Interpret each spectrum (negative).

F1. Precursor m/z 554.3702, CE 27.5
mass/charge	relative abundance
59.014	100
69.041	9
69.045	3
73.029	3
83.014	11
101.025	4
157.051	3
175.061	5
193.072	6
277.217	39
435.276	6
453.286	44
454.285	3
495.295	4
Candidate ion formulas, none certain: C30H52NO8-, score 0.85. If C30H52NO8-: fragment formulas: 453.286 C25H41O7-, 435.276 C25H39O6-, 277.217 C18H29O2-, 193.072 C7H13O6-, 175.061 C7H11O5-, 101.025 C4H5O3-, 83.014 C4H3O2-, 59.014 C2H3O2-.

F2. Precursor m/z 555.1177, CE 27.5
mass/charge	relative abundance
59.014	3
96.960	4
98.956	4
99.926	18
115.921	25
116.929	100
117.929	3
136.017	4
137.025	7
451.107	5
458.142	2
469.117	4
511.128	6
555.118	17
Likely inorganic or metal-containing ion. (p = 0.80).

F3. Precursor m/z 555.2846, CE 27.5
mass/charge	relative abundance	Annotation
71.014	6	C3H3O2-
78.986	5	CH3O2S-
79.957	9
80.965	62	HO3S-
87.009	3	C3H3O3-
94.981	14	CH3O3S-
106.981	3	C2H3O3S-
122.976	3	C2H3O4S-
134.976	5	C3H3O4S-
148.992	6	C4H5O4S-
152.986	5	C3H5O5S-
164.986	11	C4H5O5S-
225.007	12	C6H9O7S-
555.285	100	precursor
A weak lead: SQMG 16:0, C25H48O11S, [M-H]-. (p = 0.62).

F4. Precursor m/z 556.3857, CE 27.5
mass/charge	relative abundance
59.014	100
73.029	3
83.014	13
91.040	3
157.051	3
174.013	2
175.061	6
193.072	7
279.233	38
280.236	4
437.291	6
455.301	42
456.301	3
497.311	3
Candidate ion formulas, none certain: C30H54NO8-, score 0.89. If C30H54NO8-: main product ions: 455.301 C25H43O7-, 437.291 C25H41O6-, 279.233 C18H31O2-, 193.072 C7H13O6-, 175.061 C7H11O5-, 83.014 C4H3O2-, 59.014 C2H3O2-.

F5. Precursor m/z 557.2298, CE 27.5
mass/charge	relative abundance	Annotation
71.014	16	C3H3O2-
197.119	21	C11H17O3-
209.119	16	C12H17O3-
211.077	7	C14H11O2-
226.100	19	C15H14O2-•
227.107	10
229.062	10	C12H9N2O3-
255.139	29	C17H19O2-
270.125	10
299.165	55	C19H23O3-
327.160	100	C20H23O4-
328.165	9
525.271	21
557.229	12	precursor
Tentative composition C32H33N2O7-. (p = 0.67).

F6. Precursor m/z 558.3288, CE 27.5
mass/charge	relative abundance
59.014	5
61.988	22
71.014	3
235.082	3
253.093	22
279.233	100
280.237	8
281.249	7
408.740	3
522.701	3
Candidate ion formulas, none certain: C28H48NO10-, score 0.88. If C28H48NO10-: peaks explained: 281.249 C18H33O2-, 279.233 C18H31O2-, 253.093 C9H17O8-, 59.014 C2H3O2-.

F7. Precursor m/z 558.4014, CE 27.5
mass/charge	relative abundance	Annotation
59.014	100	C2H3O2-
71.014	4	C3H3O2-
80.965	10
82.961	10
82.970	4
83.014	16	C4H3O2-
101.025	6	C4H5O3-
175.061	7	C7H11O5-
193.071	5
281.249	51	C18H33O2-
439.307	6	C25H43O6-
457.317	39	C25H45O7-
458.322	4
501.582	4
Tentative composition C30H56NO8-. (p = 0.58).

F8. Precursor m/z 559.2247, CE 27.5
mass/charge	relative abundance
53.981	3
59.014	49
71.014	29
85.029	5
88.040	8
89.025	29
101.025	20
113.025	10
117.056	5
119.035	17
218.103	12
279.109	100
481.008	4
Possibly a dimer of the ion at 279.109. Small ions: 119.035 C4H7O4-, 117.056 C5H9O3-, 113.025 C5H5O3-, 101.025 C4H5O3-, 89.025 C3H5O3-, 88.040 C3H6NO2-, 85.029 C4H5O2-, 71.014 C3H3O2-, 59.014 C2H3O2-. Possible markers: 89.025 (lactate).

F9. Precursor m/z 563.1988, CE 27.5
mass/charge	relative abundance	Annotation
59.014	11	C2H3O2-
60.993	15	CHO3-
71.014	3
88.988	100	C2HO4-
89.025	2
98.025	3
101.024	3
113.025	2
119.050	4
145.030	2
161.025	2
163.040	2
211.074	2
255.064	4
Tentative composition C24H35O15-. (p = 0.51).

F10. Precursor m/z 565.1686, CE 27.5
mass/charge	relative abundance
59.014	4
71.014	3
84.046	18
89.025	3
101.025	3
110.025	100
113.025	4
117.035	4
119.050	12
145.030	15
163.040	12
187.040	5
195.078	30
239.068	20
Small ions: 110.025 C5H4NO2-, 84.046 C4H6NO-. Candidate ion formulas, none certain: C25H29N2O13-, score 0.35.

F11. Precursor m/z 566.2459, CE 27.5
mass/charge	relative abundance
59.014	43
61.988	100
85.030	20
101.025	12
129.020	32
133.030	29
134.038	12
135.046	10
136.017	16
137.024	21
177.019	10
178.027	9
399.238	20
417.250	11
Small ions: 129.020 C5H5O4-, 101.025 C4H5O3-, 85.030 C4H5O2-, 59.014 C2H3O2-.

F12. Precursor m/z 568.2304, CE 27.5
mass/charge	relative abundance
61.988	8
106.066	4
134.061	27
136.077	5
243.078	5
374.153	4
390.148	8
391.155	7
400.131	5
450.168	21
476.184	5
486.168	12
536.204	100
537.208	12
Mass differences fit CH4O to 536.204. Small ions: 136.077 C8H10NO-.

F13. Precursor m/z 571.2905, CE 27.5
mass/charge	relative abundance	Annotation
57.034	2
59.014	5	C2H3O2-
61.988	1
71.014	3
85.030	2
89.024	2
113.025	2
127.051	2
171.103	3
173.082	2
373.260	100	C20H37O6-
374.263	8
511.255	2
571.294	10	precursor
Tentative composition C26H48ClO11-. (p = 0.66).

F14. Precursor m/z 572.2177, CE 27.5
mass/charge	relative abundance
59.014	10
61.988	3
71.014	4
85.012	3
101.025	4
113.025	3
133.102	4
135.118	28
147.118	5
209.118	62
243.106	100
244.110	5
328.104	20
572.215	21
Small ions: 135.118 C10H15-, 59.014 C2H3O2-.

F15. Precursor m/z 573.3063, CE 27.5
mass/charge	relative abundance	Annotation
59.014	8	C2H3O2-
61.988	2
71.014	4
73.029	2
85.030	2
89.024	2
101.024	3
113.025	2
171.103	4
373.260	47	C20H37O6-
374.264	6
375.275	100	C20H39O6-
376.279	7
573.303	16	precursor
Ion C26H50ClO11-, likely [M+Cl]- of C26H50O11; structure open. (p = 0.86).

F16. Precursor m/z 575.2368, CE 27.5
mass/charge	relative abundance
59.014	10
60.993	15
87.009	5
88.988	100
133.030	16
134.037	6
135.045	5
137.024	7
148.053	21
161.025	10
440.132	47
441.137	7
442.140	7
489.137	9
Small ions: 87.009 C3H3O3-, 59.014 C2H3O2-.

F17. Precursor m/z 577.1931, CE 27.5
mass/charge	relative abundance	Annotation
59.014	100	C2H3O2-
96.960	7
215.083	6
267.066	7
279.066	19	C17H11O4-
291.066	10	C18H11O4-
295.061	22	C17H11O5-
306.090	9
307.062	33	C18H11O5-
310.085	23	C18H14O5-•
322.085	18	C19H14O5-•
325.108	61	C19H17O5-
337.108	97	C20H17O5-
338.113	8
Ion C28H33O13-, likely [M+CH3COO]- of C26H30O11; structure open. (p = 0.86).
Structure candidates for C26H30O11 [M+CH3COO]-, most likely first: COc1cc(C2Oc3c(OC)cc(C=CC=O)cc3C2COC2OC(CO)C(O)C(O)C2O)ccc1O 11%; something else 89%

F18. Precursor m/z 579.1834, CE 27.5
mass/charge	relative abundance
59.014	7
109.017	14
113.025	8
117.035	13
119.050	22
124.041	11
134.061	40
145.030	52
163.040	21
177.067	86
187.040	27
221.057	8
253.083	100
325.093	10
Candidate ion formulas, none certain: C26H31N2O13-, score 0.69. The first would be C26H32N2O13 as [M-H]-. If C26H31N2O13-: fragment formulas: 325.093 C15H17O8-, 253.083 C11H13N2O5-, 221.057 C10H9N2O4-, 187.040 C11H7O3-, 177.067 C9H9N2O2-, 163.040 C9H7O3-, 145.030 C9H5O2-, 134.061 C8H8NO-, 124.041 C6H6NO2-, 119.050 C8H7O-, 117.035 C8H5O-, 113.025 C5H5O3-, 59.014 C2H3O2-.

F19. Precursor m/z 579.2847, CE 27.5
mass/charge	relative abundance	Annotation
70.930	6
71.014	7	C3H3O2-
78.959	6
78.986	7	CH3O2S-
79.957	15
80.965	74	HO3S-
94.981	18	CH3O3S-
96.960	26	HO4S-
122.976	5	C2H3O4S-
148.992	6	C4H5O4S-
164.987	10	C4H5O5S-
225.008	18	C6H9O7S-
279.233	5	C18H31O2-
579.285	100	precursor
Likely the lipid SQMG 18:2 (C27H48O11S, [M-H]-). (p = 0.83).

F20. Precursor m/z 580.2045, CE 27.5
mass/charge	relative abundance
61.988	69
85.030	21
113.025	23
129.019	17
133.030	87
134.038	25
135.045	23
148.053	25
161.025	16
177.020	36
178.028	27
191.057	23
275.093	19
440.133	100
Candidate ion formulas, none certain: C27H34NO13-, score 0.86. If C27H34NO13-: assigned ions: 275.093 C15H15O5-, 191.057 C7H11O6-, 177.020 C9H5O4-, 161.025 C9H5O3-, 135.045 C8H7O2-, 133.030 C8H5O2-, 129.019 C5H5O4-, 113.025 C5H5O3-, 85.030 C4H5O2-.

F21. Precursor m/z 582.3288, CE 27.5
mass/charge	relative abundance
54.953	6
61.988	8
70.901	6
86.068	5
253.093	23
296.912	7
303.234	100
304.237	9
Candidate ion formulas, none certain: C30H48NO10-, score 0.75. If C30H48NO10-: main product ions: 303.234 C20H31O2-, 253.093 C9H17O8-.

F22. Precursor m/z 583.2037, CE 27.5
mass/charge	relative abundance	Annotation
61.988	45
69.083	58
71.014	54	C3H3O2-
113.025	79	C5H5O3-
133.030	100	C8H5O2-
134.038	41	C8H6O2-•
137.025	30	C7H5O3-
161.025	50	C9H5O3-
177.020	34	C9H5O4-
178.028	52	C9H6O4-•
179.035	46	C9H7O4-
226.063	32
340.080	52	C15H16O9-•
440.132	38	C20H24O11-•
Tentative composition C27H35O14-. (p = 0.79).

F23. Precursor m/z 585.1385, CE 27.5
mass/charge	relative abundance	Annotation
61.988	100
85.029	21	C4H5O2-
101.025	18	C4H5O3-
116.929	14
121.030	34	C7H5O2-
129.020	43	C5H5O4-
133.030	44	C8H5O2-
134.038	23	C8H6O2-•
135.045	23	C8H7O2-
161.025	30	C9H5O3-
177.020	13	C9H5O4-
179.035	24	C9H7O4-
452.096	41	C20H20O12-•
549.159	26
Tentative composition C26H30ClO13-. (p = 0.54).

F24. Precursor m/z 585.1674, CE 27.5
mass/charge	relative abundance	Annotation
59.014	1
83.050	2
87.009	100	C3H3O3-
87.925	2
93.035	10	C6H5O-
103.920	3
104.928	1
111.045	10	C6H7O2-
137.025	6	C7H5O3-
155.035	3
161.962	2
199.941	3
243.051	38	C10H11O7-
244.054	2
Tentative composition C22H33O18-. (p = 0.57).

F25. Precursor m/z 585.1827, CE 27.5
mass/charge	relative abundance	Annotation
59.014	26	C2H3O2-
71.014	23	C3H3O2-
85.030	32	C4H5O2-
93.035	35	C6H5O-
113.025	100	C5H5O3-
119.050	21	C8H7O-
197.061	23	C13H9O2-
199.077	67	C13H11O2-
211.077	56	C14H11O2-
243.066	39	C14H11O4-
267.066	19
285.077	54	C16H13O5-
315.088	18	C17H15O6-
345.098	33	C18H17O7-
Ion C26H33O15-, likely [M-H]- of C26H34O15; structure open. (p = 0.72).

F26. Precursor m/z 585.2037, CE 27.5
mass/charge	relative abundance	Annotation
59.014	49	C2H3O2-
71.014	32	C3H3O2-
72.993	5	C2HO3-
85.030	5	C4H5O2-
87.009	10	C3H3O3-
89.025	32	C3H5O3-
101.025	19	C4H5O3-
113.025	18	C5H5O3-
119.035	18	C4H7O4-
145.062	9
175.025	6	C6H7O6-
179.056	5	C6H11O6-
279.108	100	C11H19O8-
280.112	6
Ion C23H37O17-, likely [M-H]- of C23H38O17; structure open. (p = 0.72).

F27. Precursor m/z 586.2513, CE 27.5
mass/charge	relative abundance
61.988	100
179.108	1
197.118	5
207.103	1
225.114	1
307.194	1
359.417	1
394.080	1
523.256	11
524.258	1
Candidate ion formulas, none certain: C31H41ClN3O4S-, score 0.09.

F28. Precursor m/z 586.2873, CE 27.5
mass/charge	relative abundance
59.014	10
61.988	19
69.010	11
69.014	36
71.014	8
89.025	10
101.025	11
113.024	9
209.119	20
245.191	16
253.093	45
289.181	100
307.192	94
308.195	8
Small ions: 113.024 C5H5O3-, 101.025 C4H5O3-, 89.025 C3H5O3-, 71.014 C3H3O2-, 69.010 C2HN2O-, 59.014 C2H3O2-.

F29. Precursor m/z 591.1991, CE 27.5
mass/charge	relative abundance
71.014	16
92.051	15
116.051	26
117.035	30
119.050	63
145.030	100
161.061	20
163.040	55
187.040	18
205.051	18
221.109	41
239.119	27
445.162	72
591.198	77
Small ions: 116.051 C8H6N-, 92.051 C6H6N-, 71.014 C3H3O2-. Candidate ion formulas, none certain: C31H31N2O10-, score 0.36.

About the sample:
Study organism: Lygodium japonicum
MS platform: Q Exactive
Title: Reference metabolome of Lygodium japonicum, several tissues, redundant spectra removed
